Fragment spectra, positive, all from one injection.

{"Spectrum": "S1", "PrecMz": 691.5500, "Z": "1+", "msms": {"57.070": [0.411, "C4H9+"],"67.054": [0.602, "C5H7+"],"69.070": [0.490, "C5H9+"],"81.070": [0.913, "C6H9+"],"83.086": [0.628, "C6H11+"],"95.086": [0.841, "C7H11+"],"97.101": [0.494, "C7H13+"],"109.101": [0.520, "C8H13+"],"111.044": [1.000, "C6H7O2+"],"121.101": [0.479, "C9H13+"]}}
ID: Best ion formula, uncertain: C42H75O7+. RT = 10.0 min

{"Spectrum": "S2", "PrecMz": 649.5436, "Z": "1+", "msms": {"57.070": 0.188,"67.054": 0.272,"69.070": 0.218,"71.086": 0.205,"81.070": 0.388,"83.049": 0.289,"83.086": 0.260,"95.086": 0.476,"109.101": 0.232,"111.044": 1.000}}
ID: By mass alone: 111.044 C6H7O2+, 109.101 C8H13+, 95.086 C7H11+, 83.086 C6H11+, 83.049 C5H7O+, 81.070 C6H9+, 71.086 C5H11+, 69.070 C5H9+, 67.054 C5H7+, 57.070 C4H9+. Candidate ion formulas, none certain: C37H77O6S+ (score 0.19, explains 100%). RT = 10.1 min

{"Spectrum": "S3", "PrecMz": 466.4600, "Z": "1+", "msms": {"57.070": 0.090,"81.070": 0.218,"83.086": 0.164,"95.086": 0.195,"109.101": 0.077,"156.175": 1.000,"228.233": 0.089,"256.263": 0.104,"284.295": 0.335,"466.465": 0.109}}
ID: Candidate ion formulas, none certain: C30H60NO2+ (score 0.51, explains 94%). Assuming C30H60NO2+: fragments: 284.295 C18H38NO+, 256.263 C16H34NO+, 228.233 C14H30NO+, 156.175 C10H22N+, 109.101 C8H13+, 95.086 C7H11+, 83.086 C6H11+, 81.070 C6H9+, 57.070 C4H9+. RT = 10.1 min

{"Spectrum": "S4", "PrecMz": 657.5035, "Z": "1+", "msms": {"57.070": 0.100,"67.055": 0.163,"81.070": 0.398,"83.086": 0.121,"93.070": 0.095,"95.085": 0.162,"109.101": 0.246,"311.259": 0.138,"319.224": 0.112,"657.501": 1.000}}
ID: By mass alone: 109.101 C8H13+, 95.085 C7H11+, 93.070 C7H9+, 83.086 C6H11+, 81.070 C6H9+, 67.055 C5H7+, 57.070 C4H9+. Candidate ion formulas, none certain: C36H69N2O8+ (score 0.25, explains 79%). RT = 10.1 min

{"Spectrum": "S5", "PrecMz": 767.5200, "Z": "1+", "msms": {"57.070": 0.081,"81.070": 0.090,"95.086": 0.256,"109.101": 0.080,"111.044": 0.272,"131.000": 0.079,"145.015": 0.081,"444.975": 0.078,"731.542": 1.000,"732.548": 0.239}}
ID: Losses from the precursor: HCl to 731.542. By mass alone: 111.044 C6H7O2+, 109.101 C8H13+, 95.086 C7H11+, 81.070 C6H9+, 57.070 C4H9+. RT = 10.1 min

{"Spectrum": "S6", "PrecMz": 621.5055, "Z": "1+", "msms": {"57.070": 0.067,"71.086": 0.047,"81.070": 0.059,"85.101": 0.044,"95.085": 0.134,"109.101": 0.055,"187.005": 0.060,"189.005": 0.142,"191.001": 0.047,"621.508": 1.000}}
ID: By mass alone: 109.101 C8H13+, 95.085 C7H11+, 85.101 C6H13+, 81.070 C6H9+, 71.086 C5H11+, 57.070 C4H9+. RT = 10.1 min

{"Spectrum": "S7", "PrecMz": 556.5309, "Z": "1+", "msms": {"57.070": [0.107, "C4H9+"],"60.045": [1.000, "C2H6NO+"],"81.070": [0.220, "C6H9+"],"95.085": [0.215, "C7H11+"],"262.253": [0.100, "C18H32N+"],"264.268": [0.492, "C18H34N+"],"282.278": [0.576, "C18H36NO+"],"300.289": [0.313, "C18H38NO2+"],"318.299": [0.191, "C18H40NO3+"],"538.518": [0.533, "C34H68NO3+"]}}
ID: A weak lead: Cer 34:0;O3, C34H69NO4, [M+H]+. RT = 10.1 min

{"Spectrum": "S8", "PrecMz": 366.3366, "Z": "1+", "msms": {"57.070": [0.061, "C4H9+"],"67.054": [0.188, "C5H7+"],"69.070": [0.210, "C5H9+"],"81.070": [0.378, "C6H9+"],"83.086": [0.075, "C6H11+"],"95.085": [0.333, "C7H11+"],"109.101": [0.113, "C8H13+"],"121.101": [0.072, "C9H13+"],"307.263": [1.000, "C20H35O2+"],"366.335": [0.777, "precursor"]}}
ID: A weak lead: FA 18:2 ester of choline, C23H44NO2, [M]+. RT = 10.3 min

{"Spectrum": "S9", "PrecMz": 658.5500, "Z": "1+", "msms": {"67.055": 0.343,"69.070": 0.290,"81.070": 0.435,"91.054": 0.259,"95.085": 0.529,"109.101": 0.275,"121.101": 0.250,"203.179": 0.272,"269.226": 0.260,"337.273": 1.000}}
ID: By mass alone: 121.101 C9H13+, 109.101 C8H13+, 95.085 C7H11+, 91.054 C7H7+, 81.070 C6H9+, 69.070 C5H9+, 67.055 C5H7+. Possible markers: 91.054 (benzyl or tropylium). RT = 10.3 min

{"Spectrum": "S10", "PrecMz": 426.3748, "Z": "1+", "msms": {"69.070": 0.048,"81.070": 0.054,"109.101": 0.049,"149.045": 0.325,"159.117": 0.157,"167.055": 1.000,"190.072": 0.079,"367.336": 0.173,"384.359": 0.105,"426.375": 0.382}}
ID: Reads as siloxane background ion. RT = 10.3 min

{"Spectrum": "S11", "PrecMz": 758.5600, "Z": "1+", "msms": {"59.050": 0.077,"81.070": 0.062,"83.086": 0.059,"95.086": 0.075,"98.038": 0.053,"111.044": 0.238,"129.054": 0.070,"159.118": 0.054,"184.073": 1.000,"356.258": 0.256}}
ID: By mass alone: 95.086 C7H11+, 83.086 C6H11+, 81.070 C6H9+, 59.050 C3H7O+. RT = 10.3 min

{"Spectrum": "S12", "PrecMz": 632.5455, "Z": "1+", "msms": {"57.070": [0.450, "C4H9+"],"59.050": [0.432, "C3H7O+"],"71.086": [0.970, "C5H11+"],"81.070": [0.781, "C6H9+"],"85.101": [0.406, "C6H13+"],"95.085": [1.000, "C7H11+"],"264.269": [0.358, "C18H34N+"],"285.239": 0.610,"293.207": 0.883,"313.273": [0.844, "C19H37O3+"]}}
ID: Best ion formula, uncertain: C36H74NO7+. RT = 10.4 min

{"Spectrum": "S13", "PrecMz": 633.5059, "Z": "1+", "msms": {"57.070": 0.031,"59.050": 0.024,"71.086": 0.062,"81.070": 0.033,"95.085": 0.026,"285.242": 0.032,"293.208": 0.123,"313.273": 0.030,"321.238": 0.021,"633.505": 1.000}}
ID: By mass alone: 95.085 C7H11+, 81.070 C6H9+, 71.086 C5H11+, 59.050 C3H7O+, 57.070 C4H9+. RT = 10.4 min

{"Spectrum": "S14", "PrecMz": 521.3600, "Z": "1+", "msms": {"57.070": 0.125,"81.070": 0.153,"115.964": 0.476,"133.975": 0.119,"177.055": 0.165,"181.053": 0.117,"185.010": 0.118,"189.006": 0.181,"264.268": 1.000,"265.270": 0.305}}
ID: By mass alone: 81.070 C6H9+, 57.070 C4H9+. RT = 10.5 min

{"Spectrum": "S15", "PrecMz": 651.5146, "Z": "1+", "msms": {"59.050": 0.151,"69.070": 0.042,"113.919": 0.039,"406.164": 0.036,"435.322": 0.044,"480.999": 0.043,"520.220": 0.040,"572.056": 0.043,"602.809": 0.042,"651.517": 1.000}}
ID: By mass alone: 69.070 C5H9+, 59.050 C3H7O+. RT = 10.5 min

{"Spectrum": "S16", "PrecMz": 279.2314, "Z": "1+", "msms": {"67.055": [0.467, "C5H7+"],"81.070": [0.587, "C6H9+"],"95.086": [1.000, "C7H11+"],"109.101": [0.489, "C8H13+"],"115.964": 0.160,"117.959": 0.846,"158.986": 0.379,"215.927": 0.333,"238.944": 0.188,"279.232": [0.417, "precursor"]}}
ID: Ion C18H31O2+, likely [M+H]+ of C18H30O2; structure open. RT = 10.5 min

{"Spectrum": "S17", "PrecMz": 621.5446, "Z": "1+", "msms": {"57.070": [0.812, "C4H9+"],"69.070": [0.477, "C5H9+"],"71.086": [0.888, "C5H11+"],"81.070": [0.630, "C6H9+"],"83.086": [0.763, "C6H11+"],"85.101": [0.691, "C6H13+"],"95.086": [1.000, "C7H11+"],"97.101": [0.643, "C7H13+"],"109.101": [0.615, "C8H13+"],"621.547": [0.615, "precursor"]}}
ID: Best ion formula, uncertain: C39H73O5+. RT = 10.6 min

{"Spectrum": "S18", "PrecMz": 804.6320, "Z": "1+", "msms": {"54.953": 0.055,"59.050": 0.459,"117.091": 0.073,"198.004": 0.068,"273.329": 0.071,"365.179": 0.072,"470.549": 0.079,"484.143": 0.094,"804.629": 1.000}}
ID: By mass alone: 117.091 C6H13O2+, 59.050 C3H7O+. RT = 10.7 min

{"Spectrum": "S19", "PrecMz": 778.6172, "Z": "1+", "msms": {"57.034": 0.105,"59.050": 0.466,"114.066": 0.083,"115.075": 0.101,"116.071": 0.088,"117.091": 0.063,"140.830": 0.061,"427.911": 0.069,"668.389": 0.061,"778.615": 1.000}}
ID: By mass alone: 116.071 C5H10NO2+, 115.075 C6H11O2+, 114.066 C4H8N3O+, 59.050 C3H7O+, 57.034 C3H5O+. RT = 10.7 min

{"Spectrum": "S20", "PrecMz": 790.6561, "Z": "1+", "msms": {"59.050": [0.051, "C3H7O+"],"81.070": [0.043, "C6H9+"],"82.065": [0.079, "C5H8N+"],"250.253": [0.064, "C17H32N+"],"252.269": [0.065, "C17H34N+"],"262.253": [0.729, "C18H32N+"],"263.256": 0.050,"264.268": [1.000, "C18H34N+"],"265.272": 0.105,"282.279": [0.074, "C18H36NO+"]}}
ID: A weak lead: HexCer 42:3;O2, C48H89NO8, [M+H-H2O]+. RT = 10.7 min

{"Spectrum": "S21", "PrecMz": 623.5609, "Z": "1+", "msms": {"57.070": [0.957, "C4H9+"],"69.070": [0.539, "C5H9+"],"71.086": [0.790, "C5H11+"],"81.070": [0.670, "C6H9+"],"83.086": [0.584, "C6H11+"],"95.086": [1.000, "C7H11+"],"97.101": [0.449, "C7H13+"],"109.101": [0.458, "C8H13+"],"339.290": [0.912, "C21H39O3+"],"341.306": [0.995, "C21H41O3+"]}}
ID: Ion C39H75O5+, likely [M+H]+ of C39H74O5; structure open. RT = 10.7 min

{"Spectrum": "S22", "PrecMz": 366.3366, "Z": "1+", "msms": {"67.055": [0.310, "C5H7+"],"69.070": [0.254, "C5H9+"],"81.070": [0.502, "C6H9+"],"83.086": [0.098, "C6H11+"],"95.086": [0.357, "C7H11+"],"97.101": [0.057, "C7H13+"],"109.101": [0.205, "C8H13+"],"307.263": [1.000, "C20H35O2+"],"328.866": 0.063,"366.337": [0.715, "precursor"]}}
ID: A weak lead: FA 18:2 ester of choline, C23H44NO2, [M]+. RT = 10.8 min

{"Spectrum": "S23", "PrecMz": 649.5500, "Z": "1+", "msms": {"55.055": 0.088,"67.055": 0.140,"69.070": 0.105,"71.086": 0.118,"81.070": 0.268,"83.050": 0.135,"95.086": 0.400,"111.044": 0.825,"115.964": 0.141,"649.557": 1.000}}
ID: By mass alone: 111.044 C6H7O2+, 95.086 C7H11+, 83.050 C5H7O+, 81.070 C6H9+, 71.086 C5H11+, 69.070 C5H9+, 67.055 C5H7+, 55.055 C4H7+. Candidate ion formulas, none certain: C39H73N2O5+ (score 0.33, explains 87%). RT = 10.9 min

{"Spectrum": "S24", "PrecMz": 366.3366, "Z": "1+", "msms": {"67.055": [0.097, "C5H7+"],"69.070": [0.118, "C5H9+"],"81.070": [0.388, "C6H9+"],"83.086": [0.061, "C6H11+"],"93.070": [0.060, "C7H9+"],"95.086": [0.237, "C7H11+"],"109.102": [0.058, "C8H13+"],"174.991": 0.076,"307.263": [1.000, "C20H35O2+"],"366.335": [0.473, "precursor"]}}
ID: A weak lead: FA 18:2 ester of choline, C23H44NO2, [M]+. RT = 11.3 min

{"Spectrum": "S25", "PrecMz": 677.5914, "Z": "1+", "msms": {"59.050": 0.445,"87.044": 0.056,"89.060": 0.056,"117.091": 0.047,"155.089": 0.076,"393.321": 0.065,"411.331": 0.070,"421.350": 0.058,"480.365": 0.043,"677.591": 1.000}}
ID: By mass alone: 117.091 C6H13O2+, 89.060 C4H9O2+, 87.044 C4H7O2+, 59.050 C3H7O+. RT = 11.7 min

{"Spectrum": "S26", "PrecMz": 338.3416, "Z": "1+", "msms": {"57.070": [0.291, "C4H9+"],"69.070": [0.469, "C5H9+"],"81.070": [0.301, "C6H9+"],"83.086": [0.544, "C6H11+"],"95.086": [0.337, "C7H11+"],"97.101": [0.529, "C7H13+"],"109.101": [0.250, "C8H13+"],"121.101": [0.248, "C9H13+"],"321.315": [0.225, "C22H41O+"],"338.342": [1.000, "precursor"]}}
ID: Ion C22H44NO+, likely [M+H]+ of C22H43NO; structure open. RT = 11.7 min

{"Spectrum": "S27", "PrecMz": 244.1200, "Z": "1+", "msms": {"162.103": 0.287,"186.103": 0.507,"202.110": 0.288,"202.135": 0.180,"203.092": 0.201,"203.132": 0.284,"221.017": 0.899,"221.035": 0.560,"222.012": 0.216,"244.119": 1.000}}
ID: Losses from the precursor: C2H2O to 202.110. RT = 11.8 min

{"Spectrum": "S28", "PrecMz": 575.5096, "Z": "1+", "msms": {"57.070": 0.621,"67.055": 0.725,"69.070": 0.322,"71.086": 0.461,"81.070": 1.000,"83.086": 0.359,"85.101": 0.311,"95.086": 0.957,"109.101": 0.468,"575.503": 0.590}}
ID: By mass alone: 109.101 C8H13+, 95.086 C7H11+, 85.101 C6H13+, 83.086 C6H11+, 81.070 C6H9+, 71.086 C5H11+, 69.070 C5H9+, 67.055 C5H7+, 57.070 C4H9+. RT = 11.8 min

{"Spectrum": "S29", "PrecMz": 341.3056, "Z": "1+", "msms": {"57.070": [0.605, "C4H9+"],"69.070": [0.214, "C5H9+"],"71.086": [0.444, "C5H11+"],"81.070": [0.124, "C6H9+"],"85.101": [0.256, "C6H13+"],"95.086": [0.283, "C7H11+"],"235.871": 0.290,"295.892": 0.442,"318.909": 0.123,"341.305": [1.000, "precursor"]}}
ID: Likely the lipid MG 18:0 (C21H42O4, [M+H-H2O]+). RT = 12.2 min

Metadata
Source: Mus musculus
Acquired on: Q Exactive
Sample: strain: C57BL/6N; extract: methanol-water (4:1); method: C18 reverse phase, positive mode, Q Exactive; health: healthy; material: serum; treatment: control (no sleep deprivation)
Study: ONR Primary - plasma
Keywords: sleep, GNPS, plasma, metabolomics
